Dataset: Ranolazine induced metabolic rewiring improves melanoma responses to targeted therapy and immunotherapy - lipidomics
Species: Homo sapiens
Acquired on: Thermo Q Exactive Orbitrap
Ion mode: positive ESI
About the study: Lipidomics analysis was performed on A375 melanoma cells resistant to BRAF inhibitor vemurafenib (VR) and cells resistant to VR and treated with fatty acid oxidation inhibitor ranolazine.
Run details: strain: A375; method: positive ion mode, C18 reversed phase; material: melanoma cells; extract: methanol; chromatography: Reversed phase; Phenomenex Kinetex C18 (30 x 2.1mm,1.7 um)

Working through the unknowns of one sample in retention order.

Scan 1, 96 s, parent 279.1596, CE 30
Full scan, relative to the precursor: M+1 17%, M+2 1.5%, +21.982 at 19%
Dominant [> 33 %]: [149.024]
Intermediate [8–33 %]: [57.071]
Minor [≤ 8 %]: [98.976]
[M+H]+ of C16H22O4; best candidate, uncertain: MEHP, CCCCC(CC)COC(=O)c1ccccc1C(=O)O. Class: Benzene and substituted derivatives. Confidence 0.54.
Structure candidates for C16H22O4 [M+H]+, most likely first: MEHP, CCCCC(CC)COC(=O)c1ccccc1C(=O)O, p=54%; Dibutyl phthalate, CCCCOC(=O)c1ccccc1C(=O)OCCCC, p=8%; Octyl hydrogen phthalate, CCCCCCCCOC(=O)c1ccccc1C(=O)O, p=6%; Diisobutyl phthalate, CC(C)COC(=O)c1ccccc1C(=O)OCC(C)C, p=4%; none of these, p=28%
Fragment ions: m/z 57.071 C4H9+; m/z 149.024 C8H5O3+

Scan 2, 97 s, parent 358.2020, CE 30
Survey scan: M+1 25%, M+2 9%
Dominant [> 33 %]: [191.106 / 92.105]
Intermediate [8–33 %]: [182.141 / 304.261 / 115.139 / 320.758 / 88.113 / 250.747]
Ion formula C21H28NO4+; adduct and structure open. A better scan would help confirm this. Much of the strong signal is not assigned to this ion.

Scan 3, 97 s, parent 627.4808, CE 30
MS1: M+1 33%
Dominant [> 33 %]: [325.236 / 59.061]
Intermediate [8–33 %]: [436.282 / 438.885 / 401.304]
Ion formula C34H68NaO8+; adduct and structure open. Another ion of the same compound would help confirm this. Much of the strong signal is not assigned to this ion.

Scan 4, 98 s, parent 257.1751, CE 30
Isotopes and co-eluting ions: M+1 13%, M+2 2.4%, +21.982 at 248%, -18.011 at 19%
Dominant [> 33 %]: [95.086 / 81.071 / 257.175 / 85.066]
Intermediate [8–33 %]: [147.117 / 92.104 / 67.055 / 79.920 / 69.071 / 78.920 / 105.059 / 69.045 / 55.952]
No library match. Candidate ion formulas, none certain: C14H25O4+ 0.80. The first would be C14H24O4 as [M+H]+. Assuming C14H25O4+: fragments: 95.086 C7H11+, 85.066 C5H9O+, 81.071 C6H9+, 69.071 C5H9+, 67.055 C5H7+.

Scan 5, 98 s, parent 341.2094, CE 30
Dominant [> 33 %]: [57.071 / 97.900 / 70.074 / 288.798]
Ion formula C17H34KO4+; adduct and structure open. Another ion of the same compound would help confirm this. Much of the strong signal is not assigned to this ion. The spectrum may be mixed.

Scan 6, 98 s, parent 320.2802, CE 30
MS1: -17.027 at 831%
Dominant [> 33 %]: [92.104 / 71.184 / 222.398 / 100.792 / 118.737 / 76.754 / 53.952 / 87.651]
Best ion formula, uncertain: C17H38NO4+. Another ion of the same compound would help confirm this. Much of the strong signal is not assigned to this ion.

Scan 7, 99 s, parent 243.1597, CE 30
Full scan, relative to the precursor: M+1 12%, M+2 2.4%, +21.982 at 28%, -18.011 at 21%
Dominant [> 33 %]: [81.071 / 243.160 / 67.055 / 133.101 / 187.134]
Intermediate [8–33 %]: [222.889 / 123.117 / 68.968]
Best ion formula, uncertain: C13H23O4+. A better scan would help confirm this. Confidence 0.86.
Structure candidates for C13H22O4 [M+H]+, most likely first: methyl 2-acetyloxy-1-butylcyclopentane-1-carboxylate, CCCCC1(C(=O)OC)CCCC1OC(C)=O, p=12%; Disseminin B, CC(O)C(C)C(=O)C1COC2(C)OCC1C2C, p=3%; none of these, p=85%
Fragment ions: m/z 67.055 C5H7+; m/z 81.071 C6H9+; m/z 123.117 C9H15+; m/z 133.101 C10H13+; m/z 187.134 C10H19O3+ (C3H4O lost); m/z 243.160 C13H23O4+ (precursor)

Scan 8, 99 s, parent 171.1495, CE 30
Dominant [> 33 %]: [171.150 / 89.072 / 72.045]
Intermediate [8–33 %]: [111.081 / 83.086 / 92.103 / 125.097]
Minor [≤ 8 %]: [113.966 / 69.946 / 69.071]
[M+H]+ of C9H18N2O; best candidate, uncertain: 3-Cyclohexyl-1,1-dimethylurea, CN(C)C(=O)NC1CCCCC1. Confidence 0.63. The spectrum may be mixed.
Structure candidates for C9H18N2O [M+H]+, most likely first: 3-Cyclohexyl-1,1-dimethylurea, CN(C)C(=O)NC1CCCCC1, p=63%; none of these, p=37%
Fragment ions: m/z 69.071 C5H9+; m/z 72.045 C3H6NO+ (C6H13N lost); m/z 83.086 C6H11+ (C3H8N2O lost); m/z 89.072 C3H9N2O+ (C6H10 lost); m/z 111.081 C7H11O+ (C2H8N2 lost); m/z 125.097 C8H13O+ (CH6N2 lost); m/z 171.150 C9H19N2O+ (precursor)

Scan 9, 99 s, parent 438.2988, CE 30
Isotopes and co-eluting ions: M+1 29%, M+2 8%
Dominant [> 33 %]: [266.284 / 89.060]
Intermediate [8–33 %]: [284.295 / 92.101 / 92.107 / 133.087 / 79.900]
Ion formula C21H45NO6P+; adduct and structure open. A better scan would help confirm this.

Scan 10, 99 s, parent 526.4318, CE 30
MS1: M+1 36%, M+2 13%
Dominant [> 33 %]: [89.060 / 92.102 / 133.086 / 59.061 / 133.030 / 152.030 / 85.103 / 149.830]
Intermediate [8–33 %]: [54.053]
Best ion formula, uncertain: C27H60NO8+. Much of the strong signal is not assigned to this ion.

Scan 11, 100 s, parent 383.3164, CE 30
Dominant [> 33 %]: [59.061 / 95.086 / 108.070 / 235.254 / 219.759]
Best ion formula, uncertain: C23H43O4+. Another ion of the same compound would help confirm this. Much of the strong signal is not assigned to this ion. The spectrum may be mixed.

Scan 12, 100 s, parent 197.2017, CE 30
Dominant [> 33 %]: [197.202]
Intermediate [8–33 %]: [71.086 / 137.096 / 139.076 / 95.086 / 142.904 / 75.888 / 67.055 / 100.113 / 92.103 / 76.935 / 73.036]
Best ion formula, uncertain: C12H25N2+. The spectrum may be mixed.

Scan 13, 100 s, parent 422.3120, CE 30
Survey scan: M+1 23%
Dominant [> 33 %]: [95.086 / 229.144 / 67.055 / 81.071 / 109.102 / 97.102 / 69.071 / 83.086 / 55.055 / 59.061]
Best ion formula, uncertain: C21H44NO7+. The call may need more than this one scan. Confidence 0.56.
Fragment ions: m/z 55.055 C4H7+; m/z 67.055 C5H7+; m/z 69.071 C5H9+; m/z 81.071 C6H9+; m/z 83.086 C6H11+; m/z 95.086 C7H11+; m/z 97.102 C7H13+; m/z 109.102 C8H13+; m/z 229.144 C12H21O4+

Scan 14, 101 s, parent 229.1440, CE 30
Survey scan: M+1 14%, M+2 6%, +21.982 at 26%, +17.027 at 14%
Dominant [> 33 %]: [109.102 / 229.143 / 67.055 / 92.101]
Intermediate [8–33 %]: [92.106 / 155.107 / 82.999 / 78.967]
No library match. Formula: undetermined. By mass alone: 109.102 C8H13+, 67.055 C5H7+.

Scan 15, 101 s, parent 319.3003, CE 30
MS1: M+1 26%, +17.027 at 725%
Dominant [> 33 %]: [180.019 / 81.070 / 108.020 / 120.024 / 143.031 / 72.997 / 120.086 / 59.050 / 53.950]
Best ion formula, uncertain: C22H39O+. Another ion of the same compound would help confirm this. Much of the strong signal is not assigned to this ion.

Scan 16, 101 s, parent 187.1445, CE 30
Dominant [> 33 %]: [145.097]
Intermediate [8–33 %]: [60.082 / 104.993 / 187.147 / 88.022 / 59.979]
Best ion formula, uncertain: C9H19N2O2+. A better scan would help confirm this. The spectrum may be mixed.

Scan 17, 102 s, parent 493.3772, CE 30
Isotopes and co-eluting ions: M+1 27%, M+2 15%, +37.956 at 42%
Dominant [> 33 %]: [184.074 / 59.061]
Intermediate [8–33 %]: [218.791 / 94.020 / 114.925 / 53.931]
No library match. Candidate ion formulas, none certain: C24H53N4O4S+ 0.16. By mass alone: 59.061 C2H7N2+.

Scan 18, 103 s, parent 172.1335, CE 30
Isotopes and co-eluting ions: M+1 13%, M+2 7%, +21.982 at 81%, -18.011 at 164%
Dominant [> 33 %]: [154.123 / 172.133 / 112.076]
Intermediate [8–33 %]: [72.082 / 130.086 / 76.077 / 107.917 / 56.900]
Ion C9H18NO2+, likely [M+H]+ of C9H17NO2; structure open. A better scan would help confirm this. Confidence 0.71.
Fragment ions: m/z 72.082 C4H10N+; m/z 76.077 C3H10NO+ (C6H8O lost); m/z 112.076 C6H10NO+ (C3H8O lost); m/z 130.086 C6H12NO2+ (C3H6 lost); m/z 154.123 C9H16NO+ (H2O lost); m/z 172.133 C9H18NO2+ (precursor)

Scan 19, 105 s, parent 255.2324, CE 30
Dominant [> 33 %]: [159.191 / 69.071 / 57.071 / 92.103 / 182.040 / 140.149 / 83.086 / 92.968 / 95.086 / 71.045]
Ion C16H31O2+, likely [M+H]+ of C16H30O2; structure open. Much of the strong signal is not assigned to this ion. The spectrum may be mixed.

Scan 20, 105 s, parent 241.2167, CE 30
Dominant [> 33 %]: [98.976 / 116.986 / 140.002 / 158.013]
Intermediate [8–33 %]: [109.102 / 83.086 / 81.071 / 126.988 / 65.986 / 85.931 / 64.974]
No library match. Formula: undetermined. By mass alone: 109.102 C8H13+, 83.086 C6H11+, 81.071 C6H9+. The spectrum may be mixed.

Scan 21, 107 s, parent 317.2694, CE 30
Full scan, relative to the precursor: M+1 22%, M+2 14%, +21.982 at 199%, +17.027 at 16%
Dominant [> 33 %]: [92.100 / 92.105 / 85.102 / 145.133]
Best ion formula, uncertain: C18H37O4+. Another ion of the same compound would help confirm this. Much of the strong signal is not assigned to this ion.

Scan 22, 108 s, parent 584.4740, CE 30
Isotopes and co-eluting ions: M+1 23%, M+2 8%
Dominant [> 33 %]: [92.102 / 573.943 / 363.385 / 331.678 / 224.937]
Best ion formula, uncertain: C30H66NO9+. A better scan would help confirm this. Much of the strong signal is not assigned to this ion.

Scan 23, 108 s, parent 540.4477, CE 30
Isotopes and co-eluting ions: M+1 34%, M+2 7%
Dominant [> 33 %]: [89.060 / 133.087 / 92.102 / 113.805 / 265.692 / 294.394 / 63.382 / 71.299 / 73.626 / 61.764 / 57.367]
Ion C28H62NO8+, likely [M+NH4]+ of C28H58O8; structure open. Much of the strong signal is not assigned to this ion.

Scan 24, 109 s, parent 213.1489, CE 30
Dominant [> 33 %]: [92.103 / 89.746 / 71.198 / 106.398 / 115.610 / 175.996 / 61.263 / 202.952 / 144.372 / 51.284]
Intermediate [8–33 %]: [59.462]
Best ion formula, uncertain: C12H21O3+. Another ion of the same compound would help confirm this. Much of the strong signal is not assigned to this ion. The spectrum may be mixed.

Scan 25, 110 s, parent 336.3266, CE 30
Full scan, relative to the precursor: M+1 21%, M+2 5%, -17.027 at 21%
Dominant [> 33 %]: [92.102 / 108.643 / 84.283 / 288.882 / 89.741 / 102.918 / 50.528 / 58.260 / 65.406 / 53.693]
Best ion formula, uncertain: C22H42NO+. A better scan would help confirm this. Much of the strong signal is not assigned to this ion.

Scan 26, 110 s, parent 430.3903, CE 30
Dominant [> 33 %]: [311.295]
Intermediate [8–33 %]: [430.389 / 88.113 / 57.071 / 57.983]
Best ion formula, uncertain: C25H52NO4+. A better scan would help confirm this. Confidence 0.72. The spectrum may be mixed.
Fragment ions: m/z 57.071 C4H9+; m/z 88.113 C5H14N+; m/z 311.295 C20H39O2+; m/z 430.389 C25H52NO4+ (precursor)

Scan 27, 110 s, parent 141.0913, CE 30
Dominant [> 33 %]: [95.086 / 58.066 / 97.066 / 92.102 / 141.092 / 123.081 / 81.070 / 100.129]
Ion C8H13O2+, likely [M+H]+ of C8H12O2; structure open. Confidence 0.79. The spectrum may be mixed.
Fragment ions: m/z 81.070 C6H9+ (C2H4O2 lost); m/z 95.086 C7H11+ (CH2O2 lost); m/z 97.066 C6H9O+ (C2H4O lost); m/z 123.081 C8H11O+ (H2O lost); m/z 141.092 C8H13O2+ (precursor)

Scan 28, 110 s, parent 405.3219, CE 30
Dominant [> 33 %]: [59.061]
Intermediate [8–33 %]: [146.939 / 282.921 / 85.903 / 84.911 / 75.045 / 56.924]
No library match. Candidate ion formulas, none certain: C23H41N4O2+ 0.12. By mass alone: 75.045 C3H7O2+, 59.061 C2H7N2+. The spectrum may be mixed.

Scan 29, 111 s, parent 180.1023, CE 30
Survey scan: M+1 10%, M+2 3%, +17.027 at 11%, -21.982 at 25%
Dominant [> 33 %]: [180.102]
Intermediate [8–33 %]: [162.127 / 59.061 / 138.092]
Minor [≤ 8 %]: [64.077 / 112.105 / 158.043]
Best ion formula, uncertain: C10H14NO2+.
